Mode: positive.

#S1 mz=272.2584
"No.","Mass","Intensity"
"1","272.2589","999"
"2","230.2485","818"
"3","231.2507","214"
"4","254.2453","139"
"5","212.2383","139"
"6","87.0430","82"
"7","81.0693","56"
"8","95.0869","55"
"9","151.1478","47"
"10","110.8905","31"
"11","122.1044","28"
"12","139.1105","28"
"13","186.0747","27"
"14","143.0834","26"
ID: Composition C16H34NO2+; not identified further. A better scan would help confirm this. Retention 5.0 min.

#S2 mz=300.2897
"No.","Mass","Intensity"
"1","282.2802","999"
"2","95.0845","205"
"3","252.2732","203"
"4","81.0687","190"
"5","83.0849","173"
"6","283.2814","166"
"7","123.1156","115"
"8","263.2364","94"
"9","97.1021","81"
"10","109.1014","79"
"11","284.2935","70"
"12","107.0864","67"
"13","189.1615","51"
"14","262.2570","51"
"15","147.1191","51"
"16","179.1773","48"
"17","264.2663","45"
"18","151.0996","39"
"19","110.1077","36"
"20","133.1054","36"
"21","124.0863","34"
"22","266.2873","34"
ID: Composition C18H38NO2+; not identified further. Retention 5.0 min.

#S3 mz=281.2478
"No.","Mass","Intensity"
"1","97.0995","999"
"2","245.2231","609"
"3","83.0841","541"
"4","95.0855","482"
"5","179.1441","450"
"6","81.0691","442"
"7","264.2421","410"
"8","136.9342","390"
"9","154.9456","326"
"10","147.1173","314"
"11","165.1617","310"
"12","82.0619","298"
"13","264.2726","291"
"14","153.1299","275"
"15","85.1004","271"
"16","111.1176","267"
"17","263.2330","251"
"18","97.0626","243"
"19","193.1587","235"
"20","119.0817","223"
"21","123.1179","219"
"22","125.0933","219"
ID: Composition C18H33O2+; not identified further. Much of the strong signal is not assigned to this ion. Retention 5.0 min.

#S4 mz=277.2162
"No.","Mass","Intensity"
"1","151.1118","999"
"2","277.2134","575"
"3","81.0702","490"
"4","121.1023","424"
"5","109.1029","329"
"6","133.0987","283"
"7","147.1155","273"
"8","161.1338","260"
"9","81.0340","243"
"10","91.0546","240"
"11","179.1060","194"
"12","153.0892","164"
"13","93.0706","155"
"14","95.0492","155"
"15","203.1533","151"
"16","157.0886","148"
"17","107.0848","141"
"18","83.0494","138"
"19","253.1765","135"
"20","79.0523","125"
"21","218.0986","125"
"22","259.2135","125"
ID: Low-mass fragments fit 151.1118 C10H15O+, 107.0848 C8H11+, 95.0492 C6H7O+, 83.0494 C5H7O+, 81.0702 C6H9+. Formula: undetermined. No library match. Retention 5.0 min.

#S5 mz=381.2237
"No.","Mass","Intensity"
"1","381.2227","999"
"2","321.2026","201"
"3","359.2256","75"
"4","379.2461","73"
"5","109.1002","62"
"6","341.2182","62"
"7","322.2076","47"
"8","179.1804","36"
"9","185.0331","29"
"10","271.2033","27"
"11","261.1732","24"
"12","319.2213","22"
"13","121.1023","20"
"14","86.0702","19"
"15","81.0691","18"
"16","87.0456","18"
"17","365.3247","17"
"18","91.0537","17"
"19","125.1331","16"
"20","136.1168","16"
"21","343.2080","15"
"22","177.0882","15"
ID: Composition C19H34NaO6+; not identified further. A better scan would help confirm this. Retention 5.0 min.

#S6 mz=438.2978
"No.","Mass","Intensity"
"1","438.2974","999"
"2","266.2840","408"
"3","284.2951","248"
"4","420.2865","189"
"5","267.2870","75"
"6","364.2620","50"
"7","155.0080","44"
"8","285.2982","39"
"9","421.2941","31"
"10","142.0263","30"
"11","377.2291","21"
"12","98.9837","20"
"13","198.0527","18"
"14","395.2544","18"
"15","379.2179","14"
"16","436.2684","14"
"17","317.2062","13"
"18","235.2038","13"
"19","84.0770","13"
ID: Likely the lipid LPE O-16:1 (C21H44NO6P, [M+H]+). Confidence 0.89. Retention 5.0 min.
Peak formulas, by exact mass: 438.2974: C21H45NO6P+ precursor; 420.2865: C21H43NO5P+ (loss of H2O); 395.2544: C19H40O6P+ (loss of C2H5N); 266.2840: C18H36N+ (loss of C3H9O6P); 198.0527: C5H13NO5P+; 142.0263: C2H9NO4P+; 98.9837: H4O4P+

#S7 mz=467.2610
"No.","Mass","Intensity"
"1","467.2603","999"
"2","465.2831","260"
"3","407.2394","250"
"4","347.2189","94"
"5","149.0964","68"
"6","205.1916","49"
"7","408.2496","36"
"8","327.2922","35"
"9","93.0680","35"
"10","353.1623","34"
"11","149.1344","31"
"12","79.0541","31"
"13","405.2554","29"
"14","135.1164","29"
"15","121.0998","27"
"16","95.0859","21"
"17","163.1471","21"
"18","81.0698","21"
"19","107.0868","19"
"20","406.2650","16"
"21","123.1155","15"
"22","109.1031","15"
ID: C23H40NaO8+; most likely C23H40O8 as [M+Na]+. No structure assigned. A better scan would help confirm this. Confidence 0.80. Retention 5.1 min.
Peak formulas, by exact mass: 467.2603: C23H40NaO8+ precursor; 408.2496: C23H36O6+•; 407.2394: C21H36NaO6+ (loss of C2H4O2); 347.2189: C19H32NaO4+ (loss of C4H8O4); 163.1471: C12H19+; 149.0964: C10H13O+; 135.1164: C10H15+; 123.1155: C9H15+; 121.0998: C9H13+; 95.0859: C7H11+; 81.0698: C6H9+; 79.0541: C6H7+

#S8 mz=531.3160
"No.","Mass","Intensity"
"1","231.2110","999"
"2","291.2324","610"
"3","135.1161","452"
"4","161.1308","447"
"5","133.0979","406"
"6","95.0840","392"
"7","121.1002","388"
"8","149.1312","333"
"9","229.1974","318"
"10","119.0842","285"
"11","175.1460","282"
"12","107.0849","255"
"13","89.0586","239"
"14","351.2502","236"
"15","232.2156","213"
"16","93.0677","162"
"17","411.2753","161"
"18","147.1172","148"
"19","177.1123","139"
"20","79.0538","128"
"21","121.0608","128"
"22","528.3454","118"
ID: Low-mass fragments fit 135.1161 C10H15+, 121.1002 C9H13+, 107.0849 C8H11+, 79.0538 C6H7+. Formula: undetermined. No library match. Retention 5.1 min.

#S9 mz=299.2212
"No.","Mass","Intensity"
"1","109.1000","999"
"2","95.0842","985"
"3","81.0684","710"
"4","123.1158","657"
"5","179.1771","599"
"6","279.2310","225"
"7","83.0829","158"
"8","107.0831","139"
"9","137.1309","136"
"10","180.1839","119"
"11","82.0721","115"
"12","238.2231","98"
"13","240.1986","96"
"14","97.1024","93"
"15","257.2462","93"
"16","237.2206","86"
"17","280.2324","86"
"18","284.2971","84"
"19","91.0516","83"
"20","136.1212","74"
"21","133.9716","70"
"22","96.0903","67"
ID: Composition C17H31O4+; not identified further. A better scan would help confirm this. Retention 5.2 min.

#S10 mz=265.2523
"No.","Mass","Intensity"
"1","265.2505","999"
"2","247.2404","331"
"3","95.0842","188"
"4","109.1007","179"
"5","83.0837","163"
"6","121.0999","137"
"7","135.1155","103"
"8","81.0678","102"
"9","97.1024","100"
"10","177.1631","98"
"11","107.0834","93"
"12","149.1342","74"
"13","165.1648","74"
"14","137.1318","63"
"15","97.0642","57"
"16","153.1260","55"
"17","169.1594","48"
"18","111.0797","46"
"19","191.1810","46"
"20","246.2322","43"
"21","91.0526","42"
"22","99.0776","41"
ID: Composition C18H33O+; not identified further. A better scan would help confirm this. Confidence 0.98. Retention 5.4 min.
Peak formulas, by exact mass: 265.2505: C18H33O+ precursor; 247.2404: C18H31+ (loss of H2O); 177.1631: C13H21+ (loss of C5H12O); 153.1260: C10H17O+ (loss of C8H16); 137.1318: C10H17+ (loss of C8H16O); 135.1155: C10H15+ (loss of C8H18O); 121.0999: C9H13+ (loss of C9H20O); 111.0797: C7H11O+ (loss of C11H22); 109.1007: C8H13+ (loss of C10H20O); 97.0642: C6H9O+ (loss of C12H24); 95.0842: C7H11+ (loss of C11H22O)

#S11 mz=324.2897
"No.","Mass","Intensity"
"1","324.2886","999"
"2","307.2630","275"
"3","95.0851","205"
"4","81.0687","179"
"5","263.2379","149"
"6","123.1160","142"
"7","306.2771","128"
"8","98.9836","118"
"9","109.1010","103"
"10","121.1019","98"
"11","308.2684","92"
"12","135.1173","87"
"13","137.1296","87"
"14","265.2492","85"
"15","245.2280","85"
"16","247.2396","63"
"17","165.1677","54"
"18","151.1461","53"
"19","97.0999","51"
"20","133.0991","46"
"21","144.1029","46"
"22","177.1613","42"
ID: Composition C20H38NO2+; not identified further. A better scan would help confirm this. Retention 5.5 min.

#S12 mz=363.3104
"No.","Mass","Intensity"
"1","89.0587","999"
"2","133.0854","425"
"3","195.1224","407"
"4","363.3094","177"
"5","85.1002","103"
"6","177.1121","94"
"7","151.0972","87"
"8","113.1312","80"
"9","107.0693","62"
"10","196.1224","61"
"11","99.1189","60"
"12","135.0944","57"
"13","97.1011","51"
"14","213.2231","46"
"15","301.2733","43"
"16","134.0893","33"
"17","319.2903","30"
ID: [M+H]+ of C20H42O5; a weak lead is 3,6,9,12-Tetraoxatetracosan-1-ol, CCCCCCCCCCCCOCCOCCOCCOCCO or something close to it. Class: Organooxygen compounds. Confidence 0.57. Retention 5.6 min.
Structure candidates for C20H42O5 [M+H]+, most likely first: 3,6,9,12-Tetraoxatetracosan-1-ol, CCCCCCCCCCCCOCCOCCOCCOCCO (0.40); other (0.60)
Peak formulas, by exact mass: 363.3094: C20H43O5+ precursor; 301.2733: C18H37O3+ (loss of C2H6O2); 195.1224: C8H19O5+ (loss of C12H24); 113.1312: C8H17+; 107.0693: C4H11O3+; 97.1011: C7H13+; 85.1002: C6H13+

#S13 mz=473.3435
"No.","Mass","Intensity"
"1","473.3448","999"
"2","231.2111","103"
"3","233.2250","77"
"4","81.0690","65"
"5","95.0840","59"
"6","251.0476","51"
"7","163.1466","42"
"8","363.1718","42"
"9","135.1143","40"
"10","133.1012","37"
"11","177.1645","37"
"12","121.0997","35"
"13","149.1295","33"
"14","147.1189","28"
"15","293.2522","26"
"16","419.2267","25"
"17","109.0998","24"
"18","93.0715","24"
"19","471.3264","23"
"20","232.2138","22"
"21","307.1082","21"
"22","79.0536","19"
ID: Low-mass fragments fit 133.1012 C10H13+, 79.0536 C6H7+. Formula: undetermined. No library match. Retention 5.6 min.

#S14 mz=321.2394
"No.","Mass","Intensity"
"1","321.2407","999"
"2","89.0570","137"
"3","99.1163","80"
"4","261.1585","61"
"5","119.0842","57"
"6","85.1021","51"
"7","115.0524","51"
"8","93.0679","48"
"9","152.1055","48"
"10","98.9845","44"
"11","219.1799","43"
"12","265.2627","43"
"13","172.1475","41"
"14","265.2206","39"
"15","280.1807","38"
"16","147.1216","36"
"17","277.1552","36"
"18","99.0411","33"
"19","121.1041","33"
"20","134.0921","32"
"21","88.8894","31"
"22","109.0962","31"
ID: Composition C18H34NaO3+; not identified further. Another ion of the same compound would help confirm this. Retention 5.7 min.

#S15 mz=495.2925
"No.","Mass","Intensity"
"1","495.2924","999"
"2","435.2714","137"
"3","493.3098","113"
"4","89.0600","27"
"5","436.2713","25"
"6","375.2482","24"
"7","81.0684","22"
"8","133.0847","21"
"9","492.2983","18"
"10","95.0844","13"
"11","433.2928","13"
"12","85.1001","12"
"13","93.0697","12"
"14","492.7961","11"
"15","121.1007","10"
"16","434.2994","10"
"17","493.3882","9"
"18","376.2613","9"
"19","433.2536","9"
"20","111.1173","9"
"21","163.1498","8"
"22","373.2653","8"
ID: Composition C25H44NaO8+; not identified further. A better scan would help confirm this. Confidence 0.90. Retention 5.7 min.
Peak formulas, by exact mass: 495.2924: C25H44NaO8+ precursor; 435.2714: C23H40NaO6+ (loss of C2H4O2); 433.2536: C23H38NaO6+ (loss of C2H6O2); 375.2482: C21H36NaO4+ (loss of C4H8O4); 133.0847: C6H13O3+; 121.1007: C9H13+; 111.1173: C8H15+; 95.0844: C7H11+; 93.0697: C7H9+; 89.0600: C4H9O2+; 85.1001: C6H13+

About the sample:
Sample origin: Homo sapiens
Acquired on: maXis
Extract: 90% ethanol
Material: feces (swab extract)
Dataset: AMG 500 09202016
